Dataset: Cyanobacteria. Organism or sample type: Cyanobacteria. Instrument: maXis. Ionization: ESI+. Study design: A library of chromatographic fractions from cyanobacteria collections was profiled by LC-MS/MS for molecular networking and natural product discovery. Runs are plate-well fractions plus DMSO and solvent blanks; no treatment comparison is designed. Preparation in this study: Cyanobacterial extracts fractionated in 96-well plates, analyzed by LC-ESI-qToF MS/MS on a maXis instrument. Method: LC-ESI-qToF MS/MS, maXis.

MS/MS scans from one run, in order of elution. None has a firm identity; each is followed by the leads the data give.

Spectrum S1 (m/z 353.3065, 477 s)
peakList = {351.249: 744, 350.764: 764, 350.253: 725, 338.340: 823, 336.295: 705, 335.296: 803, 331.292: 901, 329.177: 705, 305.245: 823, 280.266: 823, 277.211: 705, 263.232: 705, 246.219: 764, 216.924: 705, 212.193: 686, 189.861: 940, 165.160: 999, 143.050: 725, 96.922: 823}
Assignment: Ion formula probably C22H41O3+. Another ion of the same compound would help confirm this.

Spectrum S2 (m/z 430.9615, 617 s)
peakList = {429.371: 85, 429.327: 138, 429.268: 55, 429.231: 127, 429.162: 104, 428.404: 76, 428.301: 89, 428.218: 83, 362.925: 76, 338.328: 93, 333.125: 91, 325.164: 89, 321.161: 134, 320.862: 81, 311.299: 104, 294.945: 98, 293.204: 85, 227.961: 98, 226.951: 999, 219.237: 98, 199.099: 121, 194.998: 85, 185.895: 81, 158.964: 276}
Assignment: Reads as inorganic or metal-containing ion. A better scan would help confirm this. Confidence 0.64.

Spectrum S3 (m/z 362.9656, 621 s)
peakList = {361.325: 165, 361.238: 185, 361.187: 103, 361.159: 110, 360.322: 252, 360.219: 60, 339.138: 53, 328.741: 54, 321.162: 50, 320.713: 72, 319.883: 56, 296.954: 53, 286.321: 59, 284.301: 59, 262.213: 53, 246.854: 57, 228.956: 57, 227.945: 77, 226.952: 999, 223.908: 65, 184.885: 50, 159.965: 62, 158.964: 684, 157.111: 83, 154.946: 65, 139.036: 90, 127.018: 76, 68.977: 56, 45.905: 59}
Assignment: Reads as inorganic or metal-containing ion. A better scan would help confirm this. Confidence 0.58.

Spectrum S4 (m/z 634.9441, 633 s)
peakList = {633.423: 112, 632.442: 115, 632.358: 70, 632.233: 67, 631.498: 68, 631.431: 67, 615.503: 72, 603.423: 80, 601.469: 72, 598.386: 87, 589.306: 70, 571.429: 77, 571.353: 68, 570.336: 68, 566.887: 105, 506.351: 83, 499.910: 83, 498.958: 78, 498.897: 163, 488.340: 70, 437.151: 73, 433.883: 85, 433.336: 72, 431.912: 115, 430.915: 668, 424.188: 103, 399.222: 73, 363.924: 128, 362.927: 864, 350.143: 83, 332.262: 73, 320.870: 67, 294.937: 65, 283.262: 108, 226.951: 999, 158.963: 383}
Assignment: Reads as inorganic or metal-containing ion. Confidence 0.80.

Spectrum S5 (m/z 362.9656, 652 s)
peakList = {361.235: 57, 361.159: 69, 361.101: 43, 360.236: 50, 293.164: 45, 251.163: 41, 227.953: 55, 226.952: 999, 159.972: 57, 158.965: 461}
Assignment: Reads as inorganic or metal-containing ion. Confidence 0.80.

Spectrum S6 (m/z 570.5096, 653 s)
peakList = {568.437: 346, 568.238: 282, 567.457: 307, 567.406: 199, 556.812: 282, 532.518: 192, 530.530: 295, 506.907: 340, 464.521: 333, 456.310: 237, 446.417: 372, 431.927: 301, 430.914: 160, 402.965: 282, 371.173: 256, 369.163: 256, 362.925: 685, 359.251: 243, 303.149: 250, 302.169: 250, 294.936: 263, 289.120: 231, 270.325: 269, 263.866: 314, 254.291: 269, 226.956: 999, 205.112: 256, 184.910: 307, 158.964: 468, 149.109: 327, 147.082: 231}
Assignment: Ion formula probably C34H68NO5+. A better scan would help confirm this.

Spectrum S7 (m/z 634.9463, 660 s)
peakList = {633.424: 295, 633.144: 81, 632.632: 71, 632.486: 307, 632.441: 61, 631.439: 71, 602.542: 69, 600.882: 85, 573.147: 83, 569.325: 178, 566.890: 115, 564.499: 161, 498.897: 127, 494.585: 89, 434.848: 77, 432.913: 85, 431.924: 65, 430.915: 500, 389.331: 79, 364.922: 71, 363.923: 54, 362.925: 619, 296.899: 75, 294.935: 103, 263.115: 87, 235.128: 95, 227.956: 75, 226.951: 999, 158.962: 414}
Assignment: Reads as inorganic or metal-containing ion. Confidence 0.80.

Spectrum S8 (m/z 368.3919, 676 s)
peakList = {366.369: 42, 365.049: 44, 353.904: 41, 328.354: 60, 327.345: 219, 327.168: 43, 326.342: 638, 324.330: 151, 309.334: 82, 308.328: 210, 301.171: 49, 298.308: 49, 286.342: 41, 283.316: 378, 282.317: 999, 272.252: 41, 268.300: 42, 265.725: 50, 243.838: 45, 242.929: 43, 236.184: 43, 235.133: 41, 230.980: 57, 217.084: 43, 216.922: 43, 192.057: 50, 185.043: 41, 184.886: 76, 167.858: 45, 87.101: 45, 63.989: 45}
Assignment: Ion formula probably C24H50NO+. A better scan would help confirm this. Confidence 0.63.

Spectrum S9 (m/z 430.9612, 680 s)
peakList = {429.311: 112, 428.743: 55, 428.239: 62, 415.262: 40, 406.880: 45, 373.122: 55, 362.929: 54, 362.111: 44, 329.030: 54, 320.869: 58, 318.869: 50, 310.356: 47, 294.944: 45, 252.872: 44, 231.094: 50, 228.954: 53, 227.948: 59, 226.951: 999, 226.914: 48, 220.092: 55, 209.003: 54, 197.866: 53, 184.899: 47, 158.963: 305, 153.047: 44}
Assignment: Reads as inorganic or metal-containing ion. Confidence 0.80.

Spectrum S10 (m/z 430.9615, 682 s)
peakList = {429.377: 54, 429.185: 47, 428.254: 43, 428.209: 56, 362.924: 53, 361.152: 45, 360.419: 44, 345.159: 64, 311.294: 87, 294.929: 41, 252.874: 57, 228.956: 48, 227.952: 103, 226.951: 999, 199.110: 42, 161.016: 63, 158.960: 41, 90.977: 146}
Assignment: Reads as inorganic or metal-containing ion. Confidence 0.80.

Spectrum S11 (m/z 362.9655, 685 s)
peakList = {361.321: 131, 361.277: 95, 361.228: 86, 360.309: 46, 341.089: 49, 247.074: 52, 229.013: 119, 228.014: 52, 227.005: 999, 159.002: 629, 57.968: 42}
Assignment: Reads as inorganic or metal-containing ion. A better scan would help confirm this. Confidence 0.59.

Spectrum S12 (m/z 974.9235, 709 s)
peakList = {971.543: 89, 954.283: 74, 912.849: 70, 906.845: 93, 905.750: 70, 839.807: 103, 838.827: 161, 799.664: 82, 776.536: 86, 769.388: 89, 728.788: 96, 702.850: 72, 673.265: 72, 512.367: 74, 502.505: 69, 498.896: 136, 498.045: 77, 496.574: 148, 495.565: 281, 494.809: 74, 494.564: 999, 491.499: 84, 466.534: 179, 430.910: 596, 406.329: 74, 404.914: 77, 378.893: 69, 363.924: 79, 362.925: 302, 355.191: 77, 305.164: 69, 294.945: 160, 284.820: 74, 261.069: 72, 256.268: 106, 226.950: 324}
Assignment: Ion formula probably C62H120NO6+. A better scan would help confirm this. Some main peaks are unassigned, so the spectrum may be mixed.

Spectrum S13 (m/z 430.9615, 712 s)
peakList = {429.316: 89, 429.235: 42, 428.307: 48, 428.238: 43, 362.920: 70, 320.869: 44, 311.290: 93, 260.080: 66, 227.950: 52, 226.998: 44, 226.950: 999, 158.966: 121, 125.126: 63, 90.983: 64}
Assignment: Reads as inorganic or metal-containing ion. Confidence 0.80.

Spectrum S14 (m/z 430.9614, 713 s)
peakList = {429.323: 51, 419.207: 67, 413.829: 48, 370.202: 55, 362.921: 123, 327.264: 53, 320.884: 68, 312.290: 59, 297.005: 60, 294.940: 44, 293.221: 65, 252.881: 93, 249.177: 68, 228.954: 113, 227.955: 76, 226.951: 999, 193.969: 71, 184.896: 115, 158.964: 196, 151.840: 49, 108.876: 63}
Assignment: Reads as inorganic or metal-containing ion. Confidence 0.80.

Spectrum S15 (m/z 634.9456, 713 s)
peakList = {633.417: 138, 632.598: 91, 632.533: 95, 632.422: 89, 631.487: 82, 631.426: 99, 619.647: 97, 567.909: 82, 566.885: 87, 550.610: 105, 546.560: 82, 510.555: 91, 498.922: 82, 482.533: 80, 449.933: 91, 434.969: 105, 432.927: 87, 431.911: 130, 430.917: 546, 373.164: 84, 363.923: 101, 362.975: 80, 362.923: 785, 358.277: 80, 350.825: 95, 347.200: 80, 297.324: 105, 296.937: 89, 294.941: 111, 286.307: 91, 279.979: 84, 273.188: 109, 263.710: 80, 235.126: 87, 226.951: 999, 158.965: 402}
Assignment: Reads as inorganic or metal-containing ion. A better scan would help confirm this. Confidence 0.75.

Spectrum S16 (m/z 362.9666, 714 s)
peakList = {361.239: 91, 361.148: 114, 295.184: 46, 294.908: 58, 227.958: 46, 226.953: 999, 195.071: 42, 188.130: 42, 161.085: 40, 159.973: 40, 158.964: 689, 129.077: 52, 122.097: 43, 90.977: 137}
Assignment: Reads as inorganic or metal-containing ion. Confidence 0.80.
